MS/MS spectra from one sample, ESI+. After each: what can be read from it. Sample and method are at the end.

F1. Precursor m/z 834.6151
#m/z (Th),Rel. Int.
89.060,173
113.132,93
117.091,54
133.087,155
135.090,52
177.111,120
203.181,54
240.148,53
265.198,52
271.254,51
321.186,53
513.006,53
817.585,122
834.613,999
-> Precursor loses NH3 to 817.585. Fragments with one fitting formula: 113.132 C8H17+, 89.060 C4H9O2+. No formula scored well. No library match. Retention 6.9 min.

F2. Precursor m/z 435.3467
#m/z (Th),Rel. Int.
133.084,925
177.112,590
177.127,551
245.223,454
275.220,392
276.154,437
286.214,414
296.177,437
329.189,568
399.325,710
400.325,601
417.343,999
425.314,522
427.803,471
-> Tentative composition C27H47O4+. This scan alone may not settle the call. Much of the strong signal is not assigned to this ion. Retention 7.4 min.

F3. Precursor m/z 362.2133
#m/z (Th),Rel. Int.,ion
80.947,111,
105.033,232,C7H5O+
119.079,109,
157.036,102,
163.076,223,C10H11O2+
175.150,119,
203.072,165,
204.082,214,C15H10N+
205.081,142,
232.075,999,C16H10NO+
232.129,117,
233.080,206,
250.087,818,C16H12NO2+
251.094,146,
-> Tentatively Octocrylene, CCCCC(CC)COC(=O)C(C#N)=C(c1ccccc1)c1ccccc1 (C24H27NO2, [M+H]+). Retention 7.5 min.
Possible structures for C24H27NO2 [M+H]+ (probability): Octocrylene, CCCCC(CC)COC(=O)C(C#N)=C(c1ccccc1)c1ccccc1 (0.62); none of these (0.38)

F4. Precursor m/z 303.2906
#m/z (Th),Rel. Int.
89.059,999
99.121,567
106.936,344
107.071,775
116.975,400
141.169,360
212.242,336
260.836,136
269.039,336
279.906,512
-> Tentative composition C18H39O3+. Another ion of the same compound would help confirm this. Retention 7.7 min.

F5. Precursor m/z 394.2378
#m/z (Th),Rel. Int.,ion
101.863,116,
107.046,145,
135.079,356,C9H11O+
149.097,334,C10H13O+
175.108,132,
177.128,999,C12H17O+
178.152,126,
183.080,201,C13H11O+
183.111,145,
184.083,169,
305.152,197,C21H21O2+ (loss of C4H11NO)
358.960,128,
359.198,751,C25H27O2+ (loss of H2O + NH3)
360.215,126,
-> Tentatively Etofenprox, CCOc1ccc(C(C)(C)COCc2cccc(Oc3ccccc3)c2)cc1 (C25H28O3, [M+NH4]+). Likely class: Benzene and substituted derivatives. Retention 7.7 min.
Possible structures for C25H28O3 [M+NH4]+ (probability): Etofenprox, CCOc1ccc(C(C)(C)COCc2cccc(Oc3ccccc3)c2)cc1 (0.62); none of these (0.38)

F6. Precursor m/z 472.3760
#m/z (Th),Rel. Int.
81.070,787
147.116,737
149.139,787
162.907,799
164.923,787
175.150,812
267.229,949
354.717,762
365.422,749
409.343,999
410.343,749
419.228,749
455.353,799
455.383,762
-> Tentative composition C30H50NO3+. Another ion of the same compound would help confirm this. Much of the strong signal is not assigned to this ion. Retention 7.7 min.

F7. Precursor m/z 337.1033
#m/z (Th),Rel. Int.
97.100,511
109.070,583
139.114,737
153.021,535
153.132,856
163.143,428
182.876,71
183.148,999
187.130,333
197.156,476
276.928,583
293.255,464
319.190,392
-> Fragments with one fitting formula: 163.143 C7H19N2O2+, 97.100 C7H13+. No formula scored well. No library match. Retention 8.1 min.

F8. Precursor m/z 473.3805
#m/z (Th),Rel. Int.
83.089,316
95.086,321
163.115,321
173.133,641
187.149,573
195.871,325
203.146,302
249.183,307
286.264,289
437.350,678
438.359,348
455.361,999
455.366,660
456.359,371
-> Fragments with one fitting formula: 173.133 C13H17+, 95.086 C7H11+. No formula scored well. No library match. Retention 8.1 min.

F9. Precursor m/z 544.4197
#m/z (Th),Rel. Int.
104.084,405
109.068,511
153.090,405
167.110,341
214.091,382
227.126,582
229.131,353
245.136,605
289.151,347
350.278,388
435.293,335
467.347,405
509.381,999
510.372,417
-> Precursor loses H2O + NH3 to 509.381. No formula scored well. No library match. Retention 8.2 min.

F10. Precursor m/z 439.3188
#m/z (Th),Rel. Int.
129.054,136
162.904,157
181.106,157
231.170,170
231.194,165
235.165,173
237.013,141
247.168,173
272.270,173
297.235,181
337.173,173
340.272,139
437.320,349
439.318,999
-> Composition C27H44NaO3+; not identified further. Another ion of the same compound would help confirm this. Much of the strong signal is not assigned to this ion. Retention 8.2 min.

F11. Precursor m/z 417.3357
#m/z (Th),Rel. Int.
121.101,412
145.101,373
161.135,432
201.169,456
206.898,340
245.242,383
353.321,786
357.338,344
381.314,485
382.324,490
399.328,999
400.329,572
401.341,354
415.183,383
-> Precursor loses 2 H2O to 381.314, CH2O2 + H2O to 353.321. Fragments with one fitting formula: 145.101 C11H13+. No formula scored well. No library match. Retention 8.2 min.

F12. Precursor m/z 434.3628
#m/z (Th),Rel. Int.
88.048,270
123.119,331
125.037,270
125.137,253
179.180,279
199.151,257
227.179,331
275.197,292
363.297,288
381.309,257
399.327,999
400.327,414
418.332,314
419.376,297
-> Tentative composition C27H48NO3+. Much of the strong signal is not assigned to this ion. Retention 8.2 min.

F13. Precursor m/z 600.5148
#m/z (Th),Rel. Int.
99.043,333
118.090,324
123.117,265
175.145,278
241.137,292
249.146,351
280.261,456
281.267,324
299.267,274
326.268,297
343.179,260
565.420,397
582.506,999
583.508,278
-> Tentative composition C35H70NO6+. This scan alone may not settle the call. Much of the strong signal is not assigned to this ion. Retention 8.4 min.

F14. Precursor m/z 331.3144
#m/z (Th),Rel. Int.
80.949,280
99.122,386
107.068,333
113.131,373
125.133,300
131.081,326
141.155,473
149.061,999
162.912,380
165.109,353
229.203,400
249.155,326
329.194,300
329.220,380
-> Fragments with one fitting formula: 125.133 C9H17+, 113.131 C8H17+. No formula scored well. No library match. Retention 8.4 min.

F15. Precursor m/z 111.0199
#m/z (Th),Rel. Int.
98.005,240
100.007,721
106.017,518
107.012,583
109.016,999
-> Tentative composition C2H8O3P+. This scan alone may not settle the call. Much of the strong signal is not assigned to this ion. Retention 8.6 min.

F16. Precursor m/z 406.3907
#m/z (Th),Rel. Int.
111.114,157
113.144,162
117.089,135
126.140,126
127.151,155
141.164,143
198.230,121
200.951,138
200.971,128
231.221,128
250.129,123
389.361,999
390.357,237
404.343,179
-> Composition C23H52NO4+; not identified further. This scan alone may not settle the call. Much of the strong signal is not assigned to this ion. Retention 8.6 min.

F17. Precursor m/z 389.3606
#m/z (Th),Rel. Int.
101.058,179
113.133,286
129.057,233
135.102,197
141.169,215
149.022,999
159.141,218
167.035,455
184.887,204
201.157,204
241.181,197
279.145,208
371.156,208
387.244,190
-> Fragments with one fitting formula: 135.102 C6H15O3+, 113.133 C8H17+. No formula scored well. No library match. Retention 8.7 min.

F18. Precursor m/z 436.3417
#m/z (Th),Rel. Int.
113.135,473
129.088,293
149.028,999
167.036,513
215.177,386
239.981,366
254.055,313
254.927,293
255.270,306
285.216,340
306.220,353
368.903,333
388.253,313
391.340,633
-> Tentative composition C26H46NO4+. Much of the strong signal is not assigned to this ion. Retention 8.7 min.

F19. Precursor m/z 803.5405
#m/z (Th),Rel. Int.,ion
179.079,53,
206.130,46,
284.820,45,
301.140,118,C16H22NaO4+
330.299,47,
340.947,45,
391.274,72,
411.340,80,
413.268,999,
413.364,55,C25H49O4+
414.271,335,
415.267,45,
434.779,47,
604.607,46,
-> Tentative composition C48H76NaO8+. Retention 8.7 min.

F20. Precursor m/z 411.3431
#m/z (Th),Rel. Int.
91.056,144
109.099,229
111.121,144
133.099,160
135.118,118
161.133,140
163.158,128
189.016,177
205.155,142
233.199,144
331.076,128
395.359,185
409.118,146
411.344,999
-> Tentative composition C23H48NaO4+. Another ion of the same compound would help confirm this. Retention 8.7 min.

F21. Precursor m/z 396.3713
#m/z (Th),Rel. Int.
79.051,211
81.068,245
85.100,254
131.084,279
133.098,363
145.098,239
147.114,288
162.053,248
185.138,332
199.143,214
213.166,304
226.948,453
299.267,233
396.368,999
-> Tentative composition C29H47+. What was isolated is the M+1 isotope of that ion. Retention 8.7 min.

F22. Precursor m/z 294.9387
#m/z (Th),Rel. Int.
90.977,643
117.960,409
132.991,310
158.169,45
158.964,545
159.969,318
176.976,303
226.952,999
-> Probably not a sample metabolite as such: salt cluster ion, C4O4F6Na3+. Retention 8.9 min.

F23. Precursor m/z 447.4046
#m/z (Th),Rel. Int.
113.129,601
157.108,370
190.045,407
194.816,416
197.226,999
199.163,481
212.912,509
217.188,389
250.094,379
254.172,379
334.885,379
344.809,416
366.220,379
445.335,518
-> Composition C26H55O5+; not identified further. This scan alone may not settle the call. Much of the strong signal is not assigned to this ion. Retention 8.9 min.

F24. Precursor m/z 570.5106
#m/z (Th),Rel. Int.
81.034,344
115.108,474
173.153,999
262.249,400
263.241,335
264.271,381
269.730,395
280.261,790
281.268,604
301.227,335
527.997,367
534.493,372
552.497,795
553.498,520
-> Tentative composition C34H68NO5+. Much of the strong signal is not assigned to this ion. Retention 9.0 min.

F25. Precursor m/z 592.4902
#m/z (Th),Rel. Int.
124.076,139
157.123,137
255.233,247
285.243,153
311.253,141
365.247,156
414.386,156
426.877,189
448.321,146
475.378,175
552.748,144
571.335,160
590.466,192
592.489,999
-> Tentative composition C34H67NNaO5+. Another ion of the same compound would help confirm this. Retention 9.0 min.

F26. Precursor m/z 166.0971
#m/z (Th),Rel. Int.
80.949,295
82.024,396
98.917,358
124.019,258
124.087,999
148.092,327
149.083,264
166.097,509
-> Composition C8H12N3O+; not identified further. This scan alone may not settle the call. Retention 9.5 min.

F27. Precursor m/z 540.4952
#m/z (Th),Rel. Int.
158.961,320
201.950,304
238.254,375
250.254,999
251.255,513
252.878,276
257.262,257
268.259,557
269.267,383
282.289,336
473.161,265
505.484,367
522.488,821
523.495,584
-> Tentative composition C33H66NO4+. Much of the strong signal is not assigned to this ion. Retention 9.7 min.

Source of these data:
Organism: Homo sapiens
Mass spectrometer: maXis
Method: C18 positive ESI, maXis Q-TOF
Material: skin swab, Foot
Clinical group: healthy
Time: week 9
Treatment: personal products resumed
Project: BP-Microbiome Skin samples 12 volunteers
